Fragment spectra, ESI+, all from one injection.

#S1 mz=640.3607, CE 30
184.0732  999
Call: Best ion formula, uncertain: C33H55NO9P+. Elutes at 1.9 min.
Peak formulas, by exact mass: 184.0732 C5H15NO4P+

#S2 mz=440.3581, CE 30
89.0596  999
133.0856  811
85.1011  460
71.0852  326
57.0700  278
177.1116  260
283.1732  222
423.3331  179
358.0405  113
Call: [M+NH4]+ of C22H46O7; a weak lead is CCCCCCCCCCOCCOCCOCCOCCOCCOCCO or something close to it. Class: Organooxygen compounds. Elutes at 1.9 min.
Peak formulas, by exact mass: 57.0700 C4H9+ | 71.0852 C5H11+ | 85.1011 C6H13+ | 89.0596 C4H9O2+ | 133.0856 C6H13O3+ | 177.1116 C8H17O4+
Candidates for C22H46O7 [M+NH4]+, with the chance of each: CCCCCCCCCCOCCOCCOCCOCCOCCOCCO, p=0.63 | CC(C)CCCCCCCOCCOCCOCCOCCOCCOCCO, p=0.06 | not listed, p=0.31

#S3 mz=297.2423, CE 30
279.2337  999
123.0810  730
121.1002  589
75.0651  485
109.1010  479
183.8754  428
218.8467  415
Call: Best ion formula, uncertain: C18H33O3+. The spectrum may be mixed. Elutes at 1.9 min.

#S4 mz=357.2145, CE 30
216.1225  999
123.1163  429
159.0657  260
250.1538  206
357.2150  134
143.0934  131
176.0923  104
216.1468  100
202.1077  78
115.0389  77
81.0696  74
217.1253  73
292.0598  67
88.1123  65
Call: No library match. No formula scored well. By mass alone: 123.1163 C9H15+, 115.0389 C5H7O3+, 88.1123 C5H14N+, 81.0696 C6H9+. The spectrum may be mixed. Elutes at 1.9 min.

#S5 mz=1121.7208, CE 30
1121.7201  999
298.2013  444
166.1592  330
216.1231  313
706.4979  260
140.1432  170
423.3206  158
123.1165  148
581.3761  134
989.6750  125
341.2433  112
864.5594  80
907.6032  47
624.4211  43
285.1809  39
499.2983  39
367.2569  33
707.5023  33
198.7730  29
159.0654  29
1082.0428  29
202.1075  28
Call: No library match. No formula scored well. Losses from the precursor: C5H8O4 to 989.6750. By mass alone: 166.1592 C11H20N+, 140.1432 C9H18N+, 123.1165 C9H15+. Elutes at 1.9 min.

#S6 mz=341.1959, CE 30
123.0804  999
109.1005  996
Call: Best ion formula, uncertain: C18H29O6+. This scan alone may not settle the call. The spectrum may be mixed. Elutes at 1.9 min.
Peak formulas, by exact mass: 109.1005 C8H13+ | 123.0804 C8H11O+

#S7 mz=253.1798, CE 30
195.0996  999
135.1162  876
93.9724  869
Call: Composition C15H25O3+; not identified further. This scan alone may not settle the call. Much of the strong signal is not assigned to this ion. The spectrum may be mixed. Elutes at 1.9 min.

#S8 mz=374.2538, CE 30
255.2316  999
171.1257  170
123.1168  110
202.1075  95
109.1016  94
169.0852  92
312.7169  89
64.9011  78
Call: Best ion formula, uncertain: C19H36NO6+. The spectrum may be mixed. Elutes at 1.9 min.
Peak formulas, by exact mass: 109.1016 C8H13+ | 123.1168 C9H15+ | 169.0852 C9H13O3+ | 202.1075 C9H16NO4+ | 255.2316 C16H31O2+

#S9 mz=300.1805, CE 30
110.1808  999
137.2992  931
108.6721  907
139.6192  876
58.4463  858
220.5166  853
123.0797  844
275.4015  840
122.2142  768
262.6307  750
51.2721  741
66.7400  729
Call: Best ion formula, uncertain: C15H26NO5+. This ion alone may not settle the call. Much of the strong signal is not assigned to this ion. Elutes at 1.9 min.

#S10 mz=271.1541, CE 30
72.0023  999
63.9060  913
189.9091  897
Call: Best ion formula, uncertain: C14H23O5+. This ion alone may not settle the call. Much of the strong signal is not assigned to this ion. The spectrum may be mixed. Elutes at 1.9 min.

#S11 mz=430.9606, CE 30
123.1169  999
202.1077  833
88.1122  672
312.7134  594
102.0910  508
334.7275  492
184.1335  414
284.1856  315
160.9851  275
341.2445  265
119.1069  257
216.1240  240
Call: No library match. No formula scored well. By mass alone: 123.1169 C9H15+, 102.0910 C5H12NO+, 88.1122 C5H14N+. The spectrum may be mixed. Elutes at 1.9 min.

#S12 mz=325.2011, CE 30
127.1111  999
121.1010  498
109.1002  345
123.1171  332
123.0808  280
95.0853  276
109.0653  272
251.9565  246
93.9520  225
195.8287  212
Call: Best ion formula, uncertain: C18H29O5+. The spectrum may be mixed. Elutes at 1.9 min.
Peak formulas, by exact mass: 95.0853 C7H11+ | 109.0653 C7H9O+ | 109.1002 C8H13+ | 121.1010 C9H13+ | 123.0808 C8H11O+ | 123.1171 C9H15+ | 127.1111 C8H15O+
Candidates for C18H28O5 [M+H]+, with the chance of each: Hymeglusin, CC(=CC(=O)O)C=C(C)CC(C)CCCCC1OC(=O)C1CO, p=0.18 | not listed, p=0.82

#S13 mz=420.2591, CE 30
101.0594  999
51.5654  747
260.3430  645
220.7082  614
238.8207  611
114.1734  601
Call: Best ion formula, uncertain: C20H38NO8+. This scan alone may not settle the call. Much of the strong signal is not assigned to this ion. Elutes at 1.9 min.

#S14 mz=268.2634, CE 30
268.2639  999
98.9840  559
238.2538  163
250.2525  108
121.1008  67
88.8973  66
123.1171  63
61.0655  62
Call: Best ion formula, uncertain: C17H34NO+. Elutes at 1.9 min.

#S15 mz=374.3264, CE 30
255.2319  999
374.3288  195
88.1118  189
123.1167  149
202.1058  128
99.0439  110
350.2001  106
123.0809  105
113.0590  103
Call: Best ion formula, uncertain: C21H44NO4+. The spectrum may be mixed. Elutes at 1.9 min.
Peak formulas, by exact mass: 88.1118 C5H14N+ | 99.0439 C5H7O2+ | 113.0590 C6H9O2+ | 123.0809 C8H11O+ | 123.1167 C9H15+ | 255.2319 C16H31O2+ | 374.3288 precursor
Candidates for C21H44NO4 [M]+, with the chance of each: bis(2-hydroxyethyl)-methyl-(2-tetradecanoyloxyethyl)azanium, CCCCCCCCCCCCCC(=O)OCC[N+](C)(CCO)CCO, p=0.39 | not listed, p=0.61

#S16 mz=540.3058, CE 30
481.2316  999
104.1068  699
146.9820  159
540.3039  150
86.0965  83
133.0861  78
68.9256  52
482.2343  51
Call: C26H48NNaO7P+; most likely C26H48NO7P as [M+Na]+. No structure assigned. Class: Glycerophospholipids. Elutes at 1.9 min.
Peak formulas, by exact mass: 86.0965 C5H12N+ | 104.1068 C5H14NO+ | 146.9820 C2H5NaO4P+ | 481.2316 C23H39NaO7P+ (loss of C3H9N) | 540.3039 precursor

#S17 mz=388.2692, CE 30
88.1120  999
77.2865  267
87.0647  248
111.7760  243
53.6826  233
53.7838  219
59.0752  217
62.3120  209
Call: Best ion formula, uncertain: C20H38NO6+. This scan alone may not settle the call. Much of the strong signal is not assigned to this ion. The spectrum may be mixed. Elutes at 1.9 min.

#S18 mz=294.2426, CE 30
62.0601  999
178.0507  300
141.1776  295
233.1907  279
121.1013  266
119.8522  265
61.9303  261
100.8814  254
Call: A weak lead: NAE 16:3, C18H31NO2, [M+H]+. The spectrum may be mixed. Elutes at 1.9 min.

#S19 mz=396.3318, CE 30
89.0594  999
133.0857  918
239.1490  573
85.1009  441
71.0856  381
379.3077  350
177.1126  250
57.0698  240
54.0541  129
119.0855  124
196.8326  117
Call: [M+NH4]+ of C20H42O6; a weak lead is 2-[2-[2-[2-(2-decoxyethoxy)ethoxy]ethoxy]ethoxy]ethanol, CCCCCCCCCCOCCOCCOCCOCCOCCO or something close to it. Class: Organooxygen compounds. Elutes at 1.9 min.
Peak formulas, by exact mass: 57.0698 C4H9+ | 71.0856 C5H11+ | 85.1009 C6H13+ | 89.0594 C4H9O2+ | 119.0855 C9H11+ | 133.0857 C6H13O3+ | 177.1126 C8H17O4+ | 239.1490 C10H23O6+
Candidates for C20H42O6 [M+NH4]+, with the chance of each: 2-[2-[2-[2-(2-decoxyethoxy)ethoxy]ethoxy]ethoxy]ethanol, CCCCCCCCCCOCCOCCOCCOCCOCCO, p=0.51 | CCCCC(C)CCCCOCCOCCOCCOCCOCCO, p=0.06 | CCCCCCC(C)CCOCCOCCOCCOCCOCCO, p=0.05 | CC(C)CCCCCCCOCCOCCOCCOCCOCCO, p=0.04 | CCCCCC(C)CCCOCCOCCOCCOCCOCCO, p=0.04 | not listed, p=0.30

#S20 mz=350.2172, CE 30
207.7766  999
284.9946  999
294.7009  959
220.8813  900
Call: Composition C16H32NO7+; not identified further. This scan alone may not settle the call. Much of the strong signal is not assigned to this ion. Elutes at 1.9 min.

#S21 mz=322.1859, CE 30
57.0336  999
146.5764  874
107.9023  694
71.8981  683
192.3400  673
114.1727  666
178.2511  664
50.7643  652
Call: Best ion formula, uncertain: C14H28NO7+. This scan alone may not settle the call. Much of the strong signal is not assigned to this ion. Elutes at 2.0 min.

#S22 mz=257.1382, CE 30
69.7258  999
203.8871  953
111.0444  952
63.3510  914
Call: Composition C13H21O5+; not identified further. This ion alone may not settle the call. Much of the strong signal is not assigned to this ion. Elutes at 2.0 min.

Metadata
Sample origin: Caenorhabditis elegans
Mass spectrometer: Thermo Orbitrap ID-X Tribrid
Study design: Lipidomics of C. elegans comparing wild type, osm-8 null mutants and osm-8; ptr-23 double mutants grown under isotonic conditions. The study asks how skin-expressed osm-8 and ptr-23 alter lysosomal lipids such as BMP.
Sample: medium: NGM plates with OP50, 51 mM NaCl; material: whole worms (day 1 adults); method: positive mode lipidomics, C18; genotype: osm-8(dr170) ptr-23(dr180) double mutant; time: day 1 adult
Dataset: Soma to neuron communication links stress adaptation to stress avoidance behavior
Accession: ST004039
